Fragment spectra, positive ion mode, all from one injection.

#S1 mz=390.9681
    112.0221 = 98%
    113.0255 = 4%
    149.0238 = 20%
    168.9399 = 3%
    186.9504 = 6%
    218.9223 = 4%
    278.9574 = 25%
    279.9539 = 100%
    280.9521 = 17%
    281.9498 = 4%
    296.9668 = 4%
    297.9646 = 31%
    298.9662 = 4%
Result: Reads as inorganic or metal-containing ion. RT 3.5 min.

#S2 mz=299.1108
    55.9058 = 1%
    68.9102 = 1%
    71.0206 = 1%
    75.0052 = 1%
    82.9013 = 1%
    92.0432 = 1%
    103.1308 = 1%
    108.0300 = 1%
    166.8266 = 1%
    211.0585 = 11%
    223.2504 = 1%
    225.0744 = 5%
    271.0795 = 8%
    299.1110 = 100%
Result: Likely Triethyl citrate, CCOC(=O)CC(O)(CC(=O)OCC)C(=O)OCC (C12H20O7, [M+Na]+). Likely class: Carboxylic acids and derivatives. This scan alone may not settle the call. RT 3.9 min.
Ranked candidates for C12H20O7 [M+Na]+: 0.83 Triethyl citrate, CCOC(=O)CC(O)(CC(=O)OCC)C(=O)OCC | 0.17 something else
Assigned peaks: 299.1110 C12H20NaO7+ precursor | 271.0795 C10H16NaO7+ (C2H4 lost) | 225.0744 C9H14NaO5+ (C3H6O2 lost) | 211.0585 C8H12NaO5+ (C4H8O2 lost)

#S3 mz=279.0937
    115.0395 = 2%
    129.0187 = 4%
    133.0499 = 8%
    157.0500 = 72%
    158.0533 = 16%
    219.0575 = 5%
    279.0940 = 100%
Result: Best ion formula, uncertain: C18H16OP+. RT 3.9 min.

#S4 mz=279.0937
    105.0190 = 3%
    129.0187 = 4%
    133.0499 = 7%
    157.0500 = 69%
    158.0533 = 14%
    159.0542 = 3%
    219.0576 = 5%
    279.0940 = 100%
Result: Best ion formula, uncertain: C18H16OP+. RT 4.3 min.

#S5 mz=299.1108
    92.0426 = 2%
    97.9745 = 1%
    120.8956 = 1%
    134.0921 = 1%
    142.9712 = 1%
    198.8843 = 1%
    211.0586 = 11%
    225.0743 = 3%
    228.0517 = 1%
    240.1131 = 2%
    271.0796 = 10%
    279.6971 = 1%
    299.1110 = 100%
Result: Likely Triethyl citrate, CCOC(=O)CC(O)(CC(=O)OCC)C(=O)OCC (C12H20O7, [M+Na]+). Likely class: Carboxylic acids and derivatives. This scan alone may not settle the call. RT 5.0 min.
Ranked candidates for C12H20O7 [M+Na]+: 0.84 Triethyl citrate, CCOC(=O)CC(O)(CC(=O)OCC)C(=O)OCC | 0.16 something else
Assigned peaks: 299.1110 C12H20NaO7+ precursor | 271.0796 C10H16NaO7+ (C2H4 lost) | 225.0743 C9H14NaO5+ (C3H6O2 lost) | 211.0586 C8H12NaO5+ (C4H8O2 lost)

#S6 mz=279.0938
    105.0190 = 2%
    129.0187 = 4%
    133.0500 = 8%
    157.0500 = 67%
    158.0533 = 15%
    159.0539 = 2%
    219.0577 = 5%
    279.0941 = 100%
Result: Best ion formula, uncertain: C18H16OP+. RT 5.0 min.

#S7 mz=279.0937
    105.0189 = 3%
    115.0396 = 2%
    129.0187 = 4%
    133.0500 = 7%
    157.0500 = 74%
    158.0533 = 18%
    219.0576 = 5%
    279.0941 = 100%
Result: Best ion formula, uncertain: C18H16OP+. RT 5.6 min.

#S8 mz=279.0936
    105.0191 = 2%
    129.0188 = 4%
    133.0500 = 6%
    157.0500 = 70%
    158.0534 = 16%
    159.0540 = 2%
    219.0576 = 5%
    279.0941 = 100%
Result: Best ion formula, uncertain: C18H16OP+. RT 6.1 min.

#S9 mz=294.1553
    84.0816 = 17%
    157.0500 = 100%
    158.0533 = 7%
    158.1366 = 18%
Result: [M+NH4]+ of C12H20O7; best candidate, uncertain: Triethyl citrate, CCOC(=O)CC(O)(CC(=O)OCC)C(=O)OCC. Likely class: Carboxylic acids and derivatives. RT 6.3 min.
Ranked candidates for C12H20O7 [M+NH4]+: 0.69 Triethyl citrate, CCOC(=O)CC(O)(CC(=O)OCC)C(=O)OCC | 0.31 something else

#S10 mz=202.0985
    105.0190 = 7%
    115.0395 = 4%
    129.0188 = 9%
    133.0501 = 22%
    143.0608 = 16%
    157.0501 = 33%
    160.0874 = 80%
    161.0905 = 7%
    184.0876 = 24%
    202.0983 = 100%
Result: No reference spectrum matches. No formula scored well. Neutral losses: H2O to 184.0876, C2H2O to 160.0874. Small ions: 160.0874 C9H10N3+, 143.0608 C9H7N2+. RT 6.5 min.

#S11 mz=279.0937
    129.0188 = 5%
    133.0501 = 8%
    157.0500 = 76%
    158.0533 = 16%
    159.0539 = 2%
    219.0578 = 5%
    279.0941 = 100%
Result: Best ion formula, uncertain: C18H16OP+. RT 6.5 min.

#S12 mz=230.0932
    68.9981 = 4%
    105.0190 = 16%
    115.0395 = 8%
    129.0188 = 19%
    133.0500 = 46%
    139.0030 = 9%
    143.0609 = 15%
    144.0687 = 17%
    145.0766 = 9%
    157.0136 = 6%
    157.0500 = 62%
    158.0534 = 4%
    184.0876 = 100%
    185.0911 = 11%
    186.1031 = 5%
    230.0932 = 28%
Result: C12H12N3O2+; most likely C12H11N3O2 as [M+H]+. No structure assigned. RT 6.6 min.

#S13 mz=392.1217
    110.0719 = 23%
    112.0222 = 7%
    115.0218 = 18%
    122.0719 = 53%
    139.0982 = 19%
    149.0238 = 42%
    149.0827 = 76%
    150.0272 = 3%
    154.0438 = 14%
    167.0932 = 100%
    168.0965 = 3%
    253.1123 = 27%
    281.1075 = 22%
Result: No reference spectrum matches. Ranked ion formulas (unconfirmed): C16H18N5O7+ 0.11. Small ions: 167.0932 C7H11N4O+, 149.0827 C7H9N4+, 139.0982 C6H11N4+, 122.0719 C6H8N3+, 110.0719 C5H8N3+. Commonly read as 110.0719 (histidine immonium), though other structures fit. RT 6.9 min.

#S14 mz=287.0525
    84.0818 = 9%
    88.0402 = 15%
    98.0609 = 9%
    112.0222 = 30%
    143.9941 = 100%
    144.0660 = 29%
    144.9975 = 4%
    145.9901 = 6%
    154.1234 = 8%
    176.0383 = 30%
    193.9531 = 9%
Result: Best ion formula, uncertain: C11H15N2O3S2+. RT 6.9 min.
Assigned peaks: 176.0383 C6H10NO3S+ | 144.0660 C6H10NO3+ | 143.9941 C5H6NS2+ | 112.0222 C5H6NS+ | 98.0609 C5H8NO+ | 88.0402 C3H6NO2+ | 84.0818 C5H10N+

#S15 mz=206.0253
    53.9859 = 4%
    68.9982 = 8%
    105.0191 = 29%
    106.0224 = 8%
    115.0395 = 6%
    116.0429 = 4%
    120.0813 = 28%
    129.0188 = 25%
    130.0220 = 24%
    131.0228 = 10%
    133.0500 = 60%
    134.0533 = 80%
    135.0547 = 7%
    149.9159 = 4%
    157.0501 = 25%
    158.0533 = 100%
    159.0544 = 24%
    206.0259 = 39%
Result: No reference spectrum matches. No formula scored well. Small ions: 115.0395 C5H7O3+, 105.0191 C3H5O4+. RT 7.1 min.

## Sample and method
Source: Homo sapiens
Mass spectrometer: Q Exactive
Study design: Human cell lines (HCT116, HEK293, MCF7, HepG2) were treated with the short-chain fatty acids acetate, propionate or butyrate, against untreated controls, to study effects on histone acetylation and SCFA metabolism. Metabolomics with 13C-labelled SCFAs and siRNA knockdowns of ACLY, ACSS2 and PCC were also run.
Treatment: Butyrate
Material: cultured cells
Time: 24 h
Project: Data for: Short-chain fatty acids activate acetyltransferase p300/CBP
